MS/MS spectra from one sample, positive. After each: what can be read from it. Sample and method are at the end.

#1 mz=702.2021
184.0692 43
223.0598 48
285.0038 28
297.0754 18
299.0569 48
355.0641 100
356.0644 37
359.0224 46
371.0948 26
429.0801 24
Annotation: Likely siloxane background ion. Retention 9.9 min.

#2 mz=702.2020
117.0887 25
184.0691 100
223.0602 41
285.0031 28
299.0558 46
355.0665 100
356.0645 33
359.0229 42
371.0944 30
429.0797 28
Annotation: Likely siloxane background ion. Retention 10.0 min.

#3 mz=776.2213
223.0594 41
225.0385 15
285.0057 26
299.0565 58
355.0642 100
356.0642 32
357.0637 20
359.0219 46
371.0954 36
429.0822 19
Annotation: Likely siloxane background ion. Retention 10.4 min.

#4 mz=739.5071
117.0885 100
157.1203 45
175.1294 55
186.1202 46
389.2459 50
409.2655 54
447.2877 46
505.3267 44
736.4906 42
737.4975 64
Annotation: Formula: undetermined. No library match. Retention 11.3 min.

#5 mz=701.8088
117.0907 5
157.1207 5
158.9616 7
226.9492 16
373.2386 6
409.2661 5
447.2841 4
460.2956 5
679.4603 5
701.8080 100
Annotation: Small ions: 117.0907 C6H13O2+. Formula: undetermined. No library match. Retention 12.0 min.

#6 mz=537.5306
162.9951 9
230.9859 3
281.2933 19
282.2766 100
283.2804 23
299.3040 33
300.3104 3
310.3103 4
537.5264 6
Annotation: Tentatively N-[2-(hexadecanoylamino)ethyl]hexadecanamide, CCCCCCCCCCCCCCCC(=O)NCCNC(=O)CCCCCCCCCCCCCCC or a related isomer (C34H68N2O2, [M+H]+). Likely class: Fatty Acyls. Retention 12.0 min.
Peak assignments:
537.5264 C34H69N2O2+ (precursor)
299.3040 C18H39N2O+
282.2766 C18H36NO+
281.2933 C18H37N2+
Structure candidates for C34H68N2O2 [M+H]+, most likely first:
N-[2-(hexadecanoylamino)ethyl]hexadecanamide, CCCCCCCCCCCCCCCC(=O)NCCNC(=O)CCCCCCCCCCCCCCC 68%
not listed 32%

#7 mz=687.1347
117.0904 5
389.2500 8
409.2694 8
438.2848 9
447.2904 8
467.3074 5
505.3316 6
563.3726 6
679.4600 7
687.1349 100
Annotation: Small ions: 117.0904 C6H13O2+. Formula: undetermined. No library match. Retention 12.1 min.

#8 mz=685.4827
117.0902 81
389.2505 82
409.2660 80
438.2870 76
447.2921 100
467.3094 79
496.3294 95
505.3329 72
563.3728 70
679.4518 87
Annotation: Formula: undetermined. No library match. Retention 12.1 min.

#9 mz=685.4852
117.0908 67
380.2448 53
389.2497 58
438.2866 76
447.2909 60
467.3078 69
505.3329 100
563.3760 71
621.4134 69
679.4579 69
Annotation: Small ions: 117.0908 C6H13O2+. Formula: undetermined. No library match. Retention 12.2 min.

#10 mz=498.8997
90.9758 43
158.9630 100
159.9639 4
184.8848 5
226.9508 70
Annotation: Probably not a sample metabolite as such: salt cluster ion, C7H3O10F6Na6+. Retention 12.3 min.

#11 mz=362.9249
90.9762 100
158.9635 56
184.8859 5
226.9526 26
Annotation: Likely inorganic or metal-containing ion. Retention 12.3 min.

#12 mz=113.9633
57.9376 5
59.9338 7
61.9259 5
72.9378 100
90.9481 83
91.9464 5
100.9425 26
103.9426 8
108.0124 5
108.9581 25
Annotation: Likely inorganic or metal-containing ion. Retention 12.4 min.

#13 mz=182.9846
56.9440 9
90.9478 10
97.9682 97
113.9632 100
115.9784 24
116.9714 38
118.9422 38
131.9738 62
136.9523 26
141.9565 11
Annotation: Likely inorganic or metal-containing ion. Retention 12.5 min.

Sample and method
Organism or sample type: Rattus norvegicus
Acquired on: impact
Sample: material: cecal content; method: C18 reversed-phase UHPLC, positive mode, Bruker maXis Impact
Keywords: GNPS, Metabolomics
